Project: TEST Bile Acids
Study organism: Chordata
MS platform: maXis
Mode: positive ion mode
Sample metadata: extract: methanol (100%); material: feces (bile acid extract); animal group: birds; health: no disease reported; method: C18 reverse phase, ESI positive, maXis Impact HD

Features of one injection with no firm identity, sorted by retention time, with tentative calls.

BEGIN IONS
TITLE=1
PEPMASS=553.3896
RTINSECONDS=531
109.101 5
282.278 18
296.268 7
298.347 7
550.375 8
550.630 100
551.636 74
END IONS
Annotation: Best ion formula, uncertain: C30H58NaO5S+. A better scan would help confirm this. Much of the strong signal is not assigned to this ion.

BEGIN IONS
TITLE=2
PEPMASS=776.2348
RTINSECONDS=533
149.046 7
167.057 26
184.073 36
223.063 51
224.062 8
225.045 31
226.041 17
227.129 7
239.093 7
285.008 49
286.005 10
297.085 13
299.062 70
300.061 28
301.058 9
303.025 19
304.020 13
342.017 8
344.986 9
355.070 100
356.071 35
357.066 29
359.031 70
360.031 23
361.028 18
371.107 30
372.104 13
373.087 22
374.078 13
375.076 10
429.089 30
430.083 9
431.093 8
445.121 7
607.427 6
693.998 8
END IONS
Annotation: Reads as siloxane background ion.

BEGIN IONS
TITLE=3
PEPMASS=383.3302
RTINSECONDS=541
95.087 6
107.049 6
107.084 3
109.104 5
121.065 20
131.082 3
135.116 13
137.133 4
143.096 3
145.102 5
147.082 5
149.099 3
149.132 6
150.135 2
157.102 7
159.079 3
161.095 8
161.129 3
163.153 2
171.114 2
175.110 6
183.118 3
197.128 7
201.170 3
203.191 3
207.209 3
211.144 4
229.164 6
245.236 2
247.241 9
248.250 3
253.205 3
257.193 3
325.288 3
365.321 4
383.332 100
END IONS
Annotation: Ion formula C27H43O+; adduct and structure open.

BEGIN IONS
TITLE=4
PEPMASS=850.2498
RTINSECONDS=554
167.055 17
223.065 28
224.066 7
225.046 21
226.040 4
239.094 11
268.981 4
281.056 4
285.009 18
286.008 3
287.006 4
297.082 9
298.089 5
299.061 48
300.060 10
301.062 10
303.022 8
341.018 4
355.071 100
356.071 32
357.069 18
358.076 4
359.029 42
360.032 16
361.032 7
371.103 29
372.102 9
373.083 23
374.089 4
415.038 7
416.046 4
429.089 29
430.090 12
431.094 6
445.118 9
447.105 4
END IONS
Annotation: Reads as siloxane background ion.

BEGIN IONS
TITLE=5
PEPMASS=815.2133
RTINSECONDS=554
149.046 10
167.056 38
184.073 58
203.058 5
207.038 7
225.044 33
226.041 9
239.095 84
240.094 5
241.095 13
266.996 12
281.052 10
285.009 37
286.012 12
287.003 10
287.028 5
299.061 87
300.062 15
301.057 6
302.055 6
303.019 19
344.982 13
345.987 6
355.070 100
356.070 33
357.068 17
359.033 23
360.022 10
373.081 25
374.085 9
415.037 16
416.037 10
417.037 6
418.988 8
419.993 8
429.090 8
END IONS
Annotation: Reads as siloxane background ion. A better scan would help confirm this.

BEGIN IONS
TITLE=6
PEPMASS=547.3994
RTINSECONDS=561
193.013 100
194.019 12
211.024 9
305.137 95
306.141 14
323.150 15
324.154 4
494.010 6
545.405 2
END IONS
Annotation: Ion C33H55O6+, likely [M+H]+ of C33H54O6; structure open. Class: Benzene and substituted derivatives.
Peak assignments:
- 193.013: C9H5O5+
- 211.024: C9H7O6+
- 305.137: C17H21O5+
- 323.150: C17H23O6+
Structure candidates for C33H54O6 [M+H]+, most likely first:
- Tris(2-ethylhexyl)trimellitate, CCCCC(CC)COC(=O)c1ccc(C(=O)OCC(CC)CCCC)c(C(=O)OCC(CC)CCCC)c1 27%
- trioctyl benzene-1,2,4-tricarboxylate, CCCCCCCCOC(=O)c1ccc(C(=O)OCCCCCCCC)c(C(=O)OCCCCCCCC)c1 19%
- tris(6-methylheptyl) benzene-1,2,4-tricarboxylate, CC(C)CCCCCOC(=O)c1ccc(C(=O)OCCCCCC(C)C)c(C(=O)OCCCCCC(C)C)c1 5%
- trioctan-2-yl benzene-1,2,4-tricarboxylate, CCCCCCC(C)OC(=O)c1ccc(C(=O)OC(C)CCCCCC)c(C(=O)OC(C)CCCCCC)c1 4%
- none of these 45%

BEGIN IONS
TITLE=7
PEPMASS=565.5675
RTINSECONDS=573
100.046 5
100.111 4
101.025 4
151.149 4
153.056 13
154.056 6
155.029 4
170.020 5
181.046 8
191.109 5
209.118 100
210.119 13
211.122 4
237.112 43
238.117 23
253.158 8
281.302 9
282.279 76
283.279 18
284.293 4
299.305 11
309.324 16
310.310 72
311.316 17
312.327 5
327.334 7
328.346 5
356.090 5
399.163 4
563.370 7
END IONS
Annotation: Ion formula C36H73N2O2+; adduct and structure open.

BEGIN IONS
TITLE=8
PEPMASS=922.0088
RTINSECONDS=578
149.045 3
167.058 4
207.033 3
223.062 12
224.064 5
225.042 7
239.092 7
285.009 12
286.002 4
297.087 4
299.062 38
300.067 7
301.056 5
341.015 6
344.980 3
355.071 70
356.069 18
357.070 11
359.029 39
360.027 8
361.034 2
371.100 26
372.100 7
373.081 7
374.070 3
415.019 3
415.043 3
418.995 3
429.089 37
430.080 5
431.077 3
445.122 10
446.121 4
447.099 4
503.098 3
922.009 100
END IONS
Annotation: Reads as siloxane background ion.

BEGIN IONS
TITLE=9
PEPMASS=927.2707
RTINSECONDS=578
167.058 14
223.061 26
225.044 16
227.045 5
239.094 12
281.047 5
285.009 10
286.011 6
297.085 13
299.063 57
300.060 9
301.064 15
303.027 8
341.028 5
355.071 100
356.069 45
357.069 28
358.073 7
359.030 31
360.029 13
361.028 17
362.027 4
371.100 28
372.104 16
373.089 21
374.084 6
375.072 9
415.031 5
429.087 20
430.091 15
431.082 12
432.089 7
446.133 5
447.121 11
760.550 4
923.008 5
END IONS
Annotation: Reads as siloxane background ion.

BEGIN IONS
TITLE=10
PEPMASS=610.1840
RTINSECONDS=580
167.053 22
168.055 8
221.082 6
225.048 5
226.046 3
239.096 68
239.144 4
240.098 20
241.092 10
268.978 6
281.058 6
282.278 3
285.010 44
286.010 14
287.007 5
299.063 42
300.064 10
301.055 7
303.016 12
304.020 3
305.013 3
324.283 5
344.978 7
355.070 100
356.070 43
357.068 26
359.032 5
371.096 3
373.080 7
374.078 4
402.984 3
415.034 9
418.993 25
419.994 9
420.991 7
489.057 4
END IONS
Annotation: Reads as siloxane background ion.

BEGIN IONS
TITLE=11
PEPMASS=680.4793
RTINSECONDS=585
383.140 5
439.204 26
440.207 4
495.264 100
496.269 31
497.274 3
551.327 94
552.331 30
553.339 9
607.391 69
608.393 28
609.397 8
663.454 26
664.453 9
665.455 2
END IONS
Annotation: [M+NH4]+ of C42H63O4P, probably Tris(2,4-di-tert-butylphenyl)phosphate, CC(C)(C)c1ccc(OP(=O)(Oc2ccc(C(C)(C)C)cc2C(C)(C)C)Oc2ccc(C(C)(C)C)cc2C(C)(C)C)c(C(C)(C)C)c1. Class: Organic phosphoric acids and derivatives.
Peak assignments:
- 383.140: C22H24O4P+
- 439.204: C26H32O4P+
- 495.264: C30H40O4P+ loss of C12H27N
- 551.327: C34H48O4P+ loss of C8H19N
- 607.391: C38H56O4P+ loss of C4H11N
- 663.454: C42H64O4P+ loss of NH3
Structure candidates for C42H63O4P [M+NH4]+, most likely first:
- Tris(2,4-di-tert-butylphenyl)phosphate, CC(C)(C)c1ccc(OP(=O)(Oc2ccc(C(C)(C)C)cc2C(C)(C)C)Oc2ccc(C(C)(C)C)cc2C(C)(C)C)c(C(C)(C)C)c1 80%
- none of these 20%

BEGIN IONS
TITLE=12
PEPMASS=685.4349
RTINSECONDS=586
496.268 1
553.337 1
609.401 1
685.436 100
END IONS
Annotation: Best ion formula, uncertain: C42H63NaO4P+. Another ion of the same compound would help confirm this.

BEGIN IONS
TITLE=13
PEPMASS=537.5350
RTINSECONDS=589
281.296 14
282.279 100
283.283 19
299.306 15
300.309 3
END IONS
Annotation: [M+H]+ of C34H68N2O2; a weak lead is N-[2-(hexadecanoylamino)ethyl]hexadecanamide, CCCCCCCCCCCCCCCC(=O)NCCNC(=O)CCCCCCCCCCCCCCC or something close to it.
Peak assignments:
- 281.296: C18H37N2+
- 282.279: C18H36NO+
- 299.306: C18H39N2O+
Structure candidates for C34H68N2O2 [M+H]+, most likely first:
- N-[2-(hexadecanoylamino)ethyl]hexadecanamide, CCCCCCCCCCCCCCCC(=O)NCCNC(=O)CCCCCCCCCCCCCCC 55%
- none of these 45%

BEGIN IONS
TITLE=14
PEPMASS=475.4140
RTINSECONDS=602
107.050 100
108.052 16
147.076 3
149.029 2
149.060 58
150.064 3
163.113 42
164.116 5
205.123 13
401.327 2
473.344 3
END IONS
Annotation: [M+H]+ of C31H54O3; a weak lead is octadecyl 3-(3-tert-butyl-4-hydroxyphenyl)propanoate, CCCCCCCCCCCCCCCCCCOC(=O)CCc1ccc(O)c(C(C)(C)C)c1 or something close to it. Class: Fatty Acyls.
Peak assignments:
- 107.050: C7H7O+
- 149.060: C9H9O2+
- 205.123: C13H17O2+
Structure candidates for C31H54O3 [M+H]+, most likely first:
- octadecyl 3-(3-tert-butyl-4-hydroxyphenyl)propanoate, CCCCCCCCCCCCCCCCCCOC(=O)CCc1ccc(O)c(C(C)(C)C)c1 69%
- tetradecyl 3-(3,5-ditert-butyl-4-hydroxyphenyl)propanoate, CCCCCCCCCCCCCCOC(=O)CCc1cc(C(C)(C)C)c(O)c(C(C)(C)C)c1 4%
- none of these 27%

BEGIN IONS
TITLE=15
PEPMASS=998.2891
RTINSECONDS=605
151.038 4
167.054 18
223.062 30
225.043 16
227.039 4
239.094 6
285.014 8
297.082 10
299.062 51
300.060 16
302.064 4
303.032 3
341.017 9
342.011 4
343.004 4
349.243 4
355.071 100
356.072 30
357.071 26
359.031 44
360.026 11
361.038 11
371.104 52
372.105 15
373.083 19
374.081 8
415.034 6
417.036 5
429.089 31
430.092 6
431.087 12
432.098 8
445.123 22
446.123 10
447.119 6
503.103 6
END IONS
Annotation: Reads as siloxane background ion.
